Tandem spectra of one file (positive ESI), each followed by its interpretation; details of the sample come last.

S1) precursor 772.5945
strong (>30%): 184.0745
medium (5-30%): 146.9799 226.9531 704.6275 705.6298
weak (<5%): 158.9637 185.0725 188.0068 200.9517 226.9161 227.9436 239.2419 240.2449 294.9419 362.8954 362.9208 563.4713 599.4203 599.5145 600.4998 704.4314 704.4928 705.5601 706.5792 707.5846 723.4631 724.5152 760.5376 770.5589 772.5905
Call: A weak lead: SM 37:4;O3, C42H79N2O7P, [M+NH4]+. (p = 0.68). Observed at 10.4 min.

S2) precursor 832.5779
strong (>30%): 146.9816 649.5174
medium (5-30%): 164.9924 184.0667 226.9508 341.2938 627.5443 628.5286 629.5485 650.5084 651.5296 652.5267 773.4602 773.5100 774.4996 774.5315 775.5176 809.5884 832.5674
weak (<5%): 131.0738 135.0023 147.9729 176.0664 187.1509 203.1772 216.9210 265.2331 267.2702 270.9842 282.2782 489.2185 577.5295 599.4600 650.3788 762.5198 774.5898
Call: Precursor loses C3H9N to 773.5100. Fragment formulas: 774.4996 C42H74NNaO8P+, 773.5100 C43H75NaO8P+, 650.3788 C33H58NNaO8P+, 164.9924 C2H7NaO5P+. A weak lead: PC 38:4, C46H84NO8P, [M+Na]+. (p = 0.59). Observed at 10.5 min.

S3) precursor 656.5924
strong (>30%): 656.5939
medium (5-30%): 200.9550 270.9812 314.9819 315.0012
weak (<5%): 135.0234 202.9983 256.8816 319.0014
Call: Ion formula probably C41H79NNaO3+. Another ion of the same compound would help confirm this. Observed at 11.0 min.

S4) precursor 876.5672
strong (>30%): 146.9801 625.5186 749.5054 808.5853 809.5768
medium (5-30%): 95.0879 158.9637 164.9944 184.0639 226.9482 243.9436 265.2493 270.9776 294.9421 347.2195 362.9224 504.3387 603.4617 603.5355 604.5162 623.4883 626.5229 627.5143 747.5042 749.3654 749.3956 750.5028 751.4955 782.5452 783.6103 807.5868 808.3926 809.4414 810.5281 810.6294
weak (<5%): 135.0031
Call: Ion formula probably C47H84NNaO10P+. Another ion of the same compound would help confirm this. (p = 0.51). Observed at 11.3 min.

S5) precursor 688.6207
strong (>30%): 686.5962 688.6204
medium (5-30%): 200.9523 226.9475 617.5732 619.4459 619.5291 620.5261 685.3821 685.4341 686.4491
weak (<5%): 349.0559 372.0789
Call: Likely inorganic or metal-containing ion. A better scan would help confirm this. (p = 0.78). Observed at 10.9 min.

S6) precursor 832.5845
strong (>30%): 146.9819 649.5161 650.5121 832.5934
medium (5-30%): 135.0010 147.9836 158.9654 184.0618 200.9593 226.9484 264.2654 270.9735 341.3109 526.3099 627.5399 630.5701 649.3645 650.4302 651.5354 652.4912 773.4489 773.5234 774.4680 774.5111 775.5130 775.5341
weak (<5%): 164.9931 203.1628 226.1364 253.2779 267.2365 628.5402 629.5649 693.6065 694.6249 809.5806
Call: Ion formula probably C46H84NNaO8P+. A better scan would help confirm this. (p = 0.71). Observed at 11.0 min.

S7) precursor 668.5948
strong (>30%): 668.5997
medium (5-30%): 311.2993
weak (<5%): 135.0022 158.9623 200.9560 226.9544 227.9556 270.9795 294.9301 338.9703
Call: Ion formula probably C44H78NO3+. A better scan would help confirm this. Observed at 10.7 min.

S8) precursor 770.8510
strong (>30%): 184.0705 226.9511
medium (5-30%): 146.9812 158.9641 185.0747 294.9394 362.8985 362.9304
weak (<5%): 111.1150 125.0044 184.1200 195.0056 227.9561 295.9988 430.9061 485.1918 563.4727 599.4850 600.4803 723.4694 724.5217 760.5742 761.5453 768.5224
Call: Probably not a sample metabolite as such: salt cluster ion, C11H7O18F6Na10+. A better scan would help confirm this. (p = 0.88). Observed at 11.2 min.

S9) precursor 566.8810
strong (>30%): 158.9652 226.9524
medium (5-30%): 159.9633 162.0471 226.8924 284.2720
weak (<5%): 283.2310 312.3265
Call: Likely inorganic or metal-containing ion. (p = 0.80). Observed at 11.0 min.

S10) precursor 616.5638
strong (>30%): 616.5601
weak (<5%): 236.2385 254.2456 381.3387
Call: Fragment formulas: 254.2456 C16H32NO+, 236.2385 C16H30N+. Ion formula probably C40H74NO3+. Class: Sphingolipids. (p = 0.82). Observed at 10.6 min.

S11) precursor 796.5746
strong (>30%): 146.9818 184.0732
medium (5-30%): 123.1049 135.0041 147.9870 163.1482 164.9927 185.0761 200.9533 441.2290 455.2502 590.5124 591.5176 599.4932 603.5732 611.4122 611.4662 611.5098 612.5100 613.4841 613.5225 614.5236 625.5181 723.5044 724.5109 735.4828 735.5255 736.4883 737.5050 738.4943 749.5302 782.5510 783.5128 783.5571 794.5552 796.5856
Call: Precursor loses C3H9N to 737.5050. Ion formula probably C45H81NO8P+. What was isolated is the M+2 isotope of that ion. Observed at 10.8 min.

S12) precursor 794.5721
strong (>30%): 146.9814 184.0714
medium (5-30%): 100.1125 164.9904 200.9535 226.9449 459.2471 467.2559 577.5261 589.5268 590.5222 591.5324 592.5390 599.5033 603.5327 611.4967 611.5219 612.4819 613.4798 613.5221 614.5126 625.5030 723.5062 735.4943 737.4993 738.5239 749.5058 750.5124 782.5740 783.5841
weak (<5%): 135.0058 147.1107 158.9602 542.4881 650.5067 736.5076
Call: Ion formula probably C45H81NO8P+. A better scan would help confirm this. (p = 0.87). Observed at 10.4 min.

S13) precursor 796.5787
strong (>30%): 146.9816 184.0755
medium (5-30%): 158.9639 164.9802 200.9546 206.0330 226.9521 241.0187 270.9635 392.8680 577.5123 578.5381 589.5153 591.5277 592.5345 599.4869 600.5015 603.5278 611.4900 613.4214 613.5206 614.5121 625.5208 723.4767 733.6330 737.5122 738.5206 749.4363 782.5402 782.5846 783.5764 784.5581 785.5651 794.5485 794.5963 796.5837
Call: Ion formula probably C45H83NO8P+. (p = 0.56). Observed at 11.3 min.

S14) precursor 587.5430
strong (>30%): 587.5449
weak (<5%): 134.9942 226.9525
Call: Likely inorganic or metal-containing ion. A better scan would help confirm this. (p = 0.75). Observed at 10.6 min.

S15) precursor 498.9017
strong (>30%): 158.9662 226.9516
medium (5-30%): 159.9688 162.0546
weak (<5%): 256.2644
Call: Likely inorganic or metal-containing ion. A better scan would help confirm this. (p = 0.61). Observed at 10.8 min.

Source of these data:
Source given for the study: animalia
Acquired on: maXis
Preparation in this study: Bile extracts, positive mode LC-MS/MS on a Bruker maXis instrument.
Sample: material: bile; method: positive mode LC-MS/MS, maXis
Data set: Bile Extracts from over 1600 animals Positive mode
